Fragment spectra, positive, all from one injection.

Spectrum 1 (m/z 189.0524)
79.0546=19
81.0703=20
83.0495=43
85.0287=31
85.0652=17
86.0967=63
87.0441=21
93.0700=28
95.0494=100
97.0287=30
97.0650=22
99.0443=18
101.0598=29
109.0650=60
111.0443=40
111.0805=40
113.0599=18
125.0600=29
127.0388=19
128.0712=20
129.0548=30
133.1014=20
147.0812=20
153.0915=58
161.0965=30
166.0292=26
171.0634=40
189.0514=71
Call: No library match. Formula: undetermined. Low-mass fragments fit 127.0388 C6H7O3+, 125.0600 C7H9O2+, 113.0599 C6H9O2+, 111.0443 C6H7O2+, 109.0650 C7H9O+, 101.0598 C5H9O2+, 99.0443 C5H7O2+, 97.0650 C6H9O+, 97.0287 C5H5O2+, 95.0494 C6H7O+, 93.0700 C7H9+, 87.0441 C4H7O2+, 85.0652 C5H9O+, 85.0287 C4H5O2+, 83.0495 C5H7O+, 81.0703 C6H9+, 79.0546 C6H7+. Observed at 64 s.

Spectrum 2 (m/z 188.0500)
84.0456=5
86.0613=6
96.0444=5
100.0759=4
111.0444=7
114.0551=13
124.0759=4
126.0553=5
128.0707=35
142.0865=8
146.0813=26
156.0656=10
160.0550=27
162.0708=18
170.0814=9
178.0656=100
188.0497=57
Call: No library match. Formula: undetermined. Losses from the precursor: CO to 160.0550. Low-mass fragments fit 128.0707 C6H10NO2+, 114.0551 C5H8NO2+, 111.0444 C6H7O2+, 96.0444 C5H6NO+. Observed at 78 s.

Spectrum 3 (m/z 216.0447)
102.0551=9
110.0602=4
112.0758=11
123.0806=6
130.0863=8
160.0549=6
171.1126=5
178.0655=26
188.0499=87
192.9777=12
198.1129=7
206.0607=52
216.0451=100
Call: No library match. Formula: undetermined. Losses from the precursor: CO to 188.0499. Low-mass fragments fit 112.0758 C6H10NO+, 102.0551 C4H8NO2+. Observed at 89 s.

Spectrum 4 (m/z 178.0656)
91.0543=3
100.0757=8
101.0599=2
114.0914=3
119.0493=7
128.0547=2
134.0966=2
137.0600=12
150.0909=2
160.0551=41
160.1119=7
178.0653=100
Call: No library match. Formula: undetermined. Losses from the precursor: H2O to 160.0551. Low-mass fragments fit 100.0757 C5H10NO+. Observed at 93 s.

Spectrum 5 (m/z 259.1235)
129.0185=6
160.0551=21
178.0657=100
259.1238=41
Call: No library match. Formula candidates: C18H15N2+ (score 0.16, explains 32%). Observed at 100 s.

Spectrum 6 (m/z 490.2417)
75.0557=1 <C2H7N2O+>
84.0446=2 <C4H6NO+>
100.0506=10 <C3H6N3O+>
112.0870=9 <C5H10N3+>
113.0711=3 <C5H9N2O+>
115.0868=9 <C5H11N2O+>
116.0708=10 <C5H10NO2+>
120.0809=16 <C8H10N+>
127.0869=1 <C6H11N2O+>
130.0976=1 <C5H12N3O+>
140.0825=1 <C6H10N3O+>
155.0822=1 <C7H11N2O2+>
158.0927=24 <C6H12N3O2+>
172.1083=6 <C7H14N3O2+>
173.0925=5 <C7H13N2O3+>
175.1193=11 <C6H15N4O2+>
186.0915=3 <C12H12NO+>
195.0888=2
197.1032=2 <C8H13N4O2+>
198.0876=4 <C8H12N3O3+>
215.1143=11 <C8H15N4O3+>
231.1132=15 <C13H15N2O2+>
232.1413=1 <C8H18N5O3+>
259.1081=9 <C14H15N2O3+>
430.2082=2 <C21H28N5O5+>
490.2421=100 <C22H32N7O6+ precursor>
Call: Tentative composition C22H32N7O6+. Observed at 198 s.

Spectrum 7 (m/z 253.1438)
81.0702=33 <C6H9+>
83.0494=46 <C5H7O+>
89.0599=40
91.0543=29 <C7H7+>
93.0700=48 <C7H9+>
95.0493=44 <C6H7O+>
103.0755=50 <C5H11O2+>
105.0699=34 <C8H9+>
109.0650=32 <C7H9O+>
119.0857=32 <C9H11+>
121.0651=35 <C8H9O+>
123.0805=29 <C8H11O+>
124.0758=33
131.0857=29 <C10H11+>
138.0915=26
145.1013=29 <C11H13+>
147.0806=42 <C10H11O+>
161.0717=27
161.0961=35 <C11H13O+>
174.0843=38
175.1116=34 <C12H15O+>
189.1268=30 <C13H17O+>
190.1227=46
208.1333=37
217.1211=46
218.1122=57
235.1439=100
236.1285=59
Call: Composition C14H21O4+; not identified further. Observed at 203 s.

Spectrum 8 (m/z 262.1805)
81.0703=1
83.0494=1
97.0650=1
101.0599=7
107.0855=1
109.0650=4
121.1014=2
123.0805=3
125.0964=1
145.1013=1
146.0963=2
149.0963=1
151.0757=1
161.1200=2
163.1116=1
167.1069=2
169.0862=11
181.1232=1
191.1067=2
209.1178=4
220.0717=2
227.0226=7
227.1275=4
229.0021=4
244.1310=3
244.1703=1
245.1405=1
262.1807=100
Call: Tentative composition C16H24NO2+. Observed at 210 s.

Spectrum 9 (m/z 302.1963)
81.0701=58 <C6H9+>
85.0286=17 <C4H5O2+>
85.0651=5 <C5H9O+>
99.0806=100 <C6H11O+>
141.0910=5 <C8H13O2+>
159.1021=6 <C8H15O3+>
221.1176=6 <C13H17O3+>
243.1236=14 <C12H19O5+>
249.1123=10
249.1494=4 <C15H21O3+>
267.1234=15
270.1549=5
285.1325=8
Call: Tentative composition C15H28NO5+. Observed at 225 s.

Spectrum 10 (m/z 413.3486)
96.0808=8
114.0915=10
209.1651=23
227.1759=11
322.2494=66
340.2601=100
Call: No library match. Formula candidates: C22H45N4O3+ (score 0.22, explains 60%). Low-mass fragments fit 114.0915 C6H12NO+, 96.0808 C6H10N+. Observed at 226 s.

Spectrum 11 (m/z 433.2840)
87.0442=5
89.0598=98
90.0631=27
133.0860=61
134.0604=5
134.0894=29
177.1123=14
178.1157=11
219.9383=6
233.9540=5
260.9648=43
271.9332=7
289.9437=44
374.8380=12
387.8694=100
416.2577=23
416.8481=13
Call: Tentative composition C18H42NO10+. The selected precursor is its M+1 isotope peak. Observed at 227 s.

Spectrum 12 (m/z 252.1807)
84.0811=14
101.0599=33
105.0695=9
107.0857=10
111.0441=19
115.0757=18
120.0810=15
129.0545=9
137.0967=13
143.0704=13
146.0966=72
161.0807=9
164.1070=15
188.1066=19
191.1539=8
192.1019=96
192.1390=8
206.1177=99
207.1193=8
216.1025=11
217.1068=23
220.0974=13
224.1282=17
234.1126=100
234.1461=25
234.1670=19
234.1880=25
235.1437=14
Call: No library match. Formula: undetermined. Observed at 228 s.

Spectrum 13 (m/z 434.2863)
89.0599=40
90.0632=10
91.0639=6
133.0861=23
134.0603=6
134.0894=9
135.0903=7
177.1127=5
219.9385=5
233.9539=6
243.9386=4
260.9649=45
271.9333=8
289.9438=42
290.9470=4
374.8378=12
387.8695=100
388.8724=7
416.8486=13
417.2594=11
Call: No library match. Formula: undetermined. Losses from the precursor: NH3 to 417.2594. Low-mass fragments fit 133.0861 C6H13O3+, 89.0599 C4H9O2+. Observed at 229 s.

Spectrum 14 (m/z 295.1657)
84.0810=17 <C5H10N+>
95.0492=8 <C6H7O+>
107.0857=8 <C8H11+>
109.0650=10 <C7H9O+>
111.0442=7 <C6H7O2+>
124.0759=36 <C7H10NO+>
126.0915=14 <C7H12NO+>
131.0857=7 <C10H11+>
133.1015=8 <C10H13+>
135.0808=7 <C9H11O+>
138.0553=8 <C7H8NO2+>
154.0865=21 <C8H12NO2+>
161.0964=9 <C11H13O+>
171.1171=9 <C13H15+>
175.1116=11 <C12H15O+>
189.1272=7 <C13H17O+>
213.1278=7
217.1223=9 <C14H17O2+>
231.1370=12
232.1336=10 <C14H18NO2+>
249.1605=46 <C14H21N2O2+>
250.1449=7 <C14H20NO3+>
259.1325=16
263.1396=9 <C14H19N2O3+>
277.1179=11
277.1542=71 <C15H21N2O3+>
278.1384=24 <C15H20NO4+>
295.1651=100 <C15H23N2O4+ precursor>
Call: Composition C15H23N2O4+; not identified further. A better scan would help confirm this. Observed at 239 s.

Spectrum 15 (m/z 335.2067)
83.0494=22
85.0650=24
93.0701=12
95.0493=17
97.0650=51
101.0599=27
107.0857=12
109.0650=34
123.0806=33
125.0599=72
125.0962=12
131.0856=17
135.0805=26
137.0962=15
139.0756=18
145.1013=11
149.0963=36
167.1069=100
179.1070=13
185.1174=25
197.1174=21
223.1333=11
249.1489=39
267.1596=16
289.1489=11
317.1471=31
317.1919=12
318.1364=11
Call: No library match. Formula candidates: C16H31O7+ (score 0.81, explains 91%). Top candidate: [M+H]+ of C16H30O7. If C16H31O7+: assigned ions: 267.1596 C15H23O4+, 249.1489 C15H21O3+, 223.1333 C13H19O3+, 185.1174 C10H17O3+, 179.1070 C11H15O2+, 167.1069 C10H15O2+, 149.0963 C10H13O+, 145.1013 C11H13+, 139.0756 C8H11O2+, 137.0962 C9H13O+, 135.0805 C9H11O+, 131.0856 C10H11+, 125.0962 C8H13O+, 125.0599 C7H9O2+, 123.0806 C8H11O+, 109.0650 C7H9O+, 107.0857 C8H11+, 101.0599 C5H9O2+, 97.0650 C6H9O+, 95.0493 C6H7O+, 93.0701 C7H9+, 85.0650 C5H9O+, 83.0494 C5H7O+. Observed at 255 s.

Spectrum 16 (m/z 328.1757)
83.0494=12 <C5H7O+>
119.0856=14 <C9H11+>
133.1014=13 <C10H13+>
159.1169=16 <C12H15+>
161.1326=14 <C12H17+>
175.1116=12 <C12H15O+>
177.0908=12 <C11H13O2+>
187.1119=18 <C13H15O+>
189.1273=12 <C13H17O+>
191.1069=15 <C12H15O2+>
195.1018=81 <C11H15O3+>
201.1274=20 <C14H17O+>
205.1227=21 <C13H17O2+>
215.1069=13 <C14H15O2+>
219.1382=16 <C14H19O2+>
229.1227=29 <C15H17O2+>
233.1174=29 <C14H17O3+>
247.1331=57 <C15H19O3+>
251.1285=15 <C14H19O4+>
257.1182=17 <C16H17O3+>
265.1433=25 <C15H21O4+>
275.1291=63 <C16H19O4+>
275.1646=12
293.1037=25
293.1398=100
310.1665=11
311.1139=22
311.1505=76
Call: C16H26NO6+; most likely C16H22O6 as [M+NH4]+. No structure assigned. Observed at 270 s.

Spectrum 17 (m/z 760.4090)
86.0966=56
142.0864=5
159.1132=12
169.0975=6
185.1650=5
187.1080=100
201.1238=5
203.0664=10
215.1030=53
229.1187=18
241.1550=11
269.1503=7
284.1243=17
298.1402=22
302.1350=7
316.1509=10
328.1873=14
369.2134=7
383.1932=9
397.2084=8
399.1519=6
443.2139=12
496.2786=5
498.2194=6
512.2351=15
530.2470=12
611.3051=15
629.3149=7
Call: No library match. Formula: undetermined. Low-mass fragments fit 169.0975 C8H13N2O2+, 159.1132 C7H15N2O2+, 86.0966 C5H12N+. Observed at 336 s.

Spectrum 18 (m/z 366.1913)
119.0857=9 <C9H11+>
133.1014=10 <C10H13+>
171.1172=10 <C13H15+>
187.1115=9 <C13H15O+>
197.1329=10 <C15H17+>
225.1277=11 <C16H17O+>
229.1225=10 <C15H17O2+>
239.1433=12 <C17H19O+>
243.1380=14 <C16H19O2+>
257.1539=17 <C17H21O2+>
267.1391=18 <C18H19O2+>
271.1339=11 <C17H19O3+>
285.1498=38 <C18H21O3+>
287.1657=9
289.1449=12
303.1240=11 <C17H19O5+>
303.1602=37 <C18H23O4+>
313.1448=36
313.1814=14
330.1746=13
331.1178=13
331.1553=89 <C19H23O5+>
331.1911=14
348.1473=9
348.1837=23
349.1285=27
349.1663=100
366.1929=42 <C19H28NO6+ precursor>
Call: C19H28NO6+; most likely C19H24O6 as [M+NH4]+. No structure assigned. Observed at 353 s.

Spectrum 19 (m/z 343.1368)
81.0702=3 <C6H9+>
95.0493=2 <C6H7O+>
95.0855=3 <C7H11+>
97.0649=2 <C6H9O+>
107.0856=3 <C8H11+>
109.0649=2 <C7H9O+>
109.1014=2 <C8H13+>
111.0804=2 <C7H11O+>
113.0575=4 <C4H10NaO2+>
119.0857=2 <C9H11+>
121.1012=2 <C9H13+>
133.1017=2 <C10H13+>
145.1015=2 <C11H13+>
154.1592=4
197.0791=4 <C8H14NaO4+>
197.1650=2
207.0631=3 <C9H12NaO4+>
223.0577=2 <C9H12NaO5+>
225.0735=2 <C9H14NaO5+>
253.0688=3 <C10H14NaO6+>
256.2273=5
269.0633=6 <C10H14NaO7+>
281.2219=2
290.1463=3
297.1307=16 <C13H22NaO6+>
308.1571=4
326.1672=3
343.1365=100 <C14H24NaO8+ precursor>
Call: Tentative composition C14H24NaO8+. Observed at 361 s.

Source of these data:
Source given for the study: environmental samples
Instrument: Q Exactive
Study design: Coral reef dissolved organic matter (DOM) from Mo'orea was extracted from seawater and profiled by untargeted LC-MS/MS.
Method: Q Exactive LC-MS/MS, PPL extract
Material: seawater DOM (PPL extract)
Setting: coral reef, Mo'orea
Study: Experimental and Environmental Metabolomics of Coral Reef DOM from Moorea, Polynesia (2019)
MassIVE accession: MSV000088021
